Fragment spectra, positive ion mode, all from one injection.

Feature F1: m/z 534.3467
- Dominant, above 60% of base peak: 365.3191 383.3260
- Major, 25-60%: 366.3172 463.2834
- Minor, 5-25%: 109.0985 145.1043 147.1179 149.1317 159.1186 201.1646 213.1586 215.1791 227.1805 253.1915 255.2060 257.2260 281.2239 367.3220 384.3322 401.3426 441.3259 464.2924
Best ion formula, uncertain: C27H52NO7S+. Elutes at 5.5 min.

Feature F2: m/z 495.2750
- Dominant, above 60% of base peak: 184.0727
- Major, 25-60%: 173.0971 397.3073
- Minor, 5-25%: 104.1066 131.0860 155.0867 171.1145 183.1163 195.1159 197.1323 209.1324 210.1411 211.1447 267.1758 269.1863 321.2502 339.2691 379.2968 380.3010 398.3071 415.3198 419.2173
By mass alone: 131.0860 C10H11+, 104.1066 C5H14NO+. Elutes at 5.6 min.

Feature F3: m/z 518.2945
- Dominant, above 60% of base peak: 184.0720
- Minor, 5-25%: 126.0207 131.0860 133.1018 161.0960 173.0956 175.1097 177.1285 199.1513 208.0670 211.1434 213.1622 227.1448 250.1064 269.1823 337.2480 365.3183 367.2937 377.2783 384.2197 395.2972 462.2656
Precursor loses C2H8NO4P to 377.2783. By mass alone: 133.1018 C10H13+, 131.0860 C10H11+. Elutes at 5.7 min.

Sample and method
Source given for the study: animalia
Mass spectrometer: maXis
Preparation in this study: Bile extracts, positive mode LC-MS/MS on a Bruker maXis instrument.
Method: positive mode LC-MS/MS, maXis
Material: bile
Study: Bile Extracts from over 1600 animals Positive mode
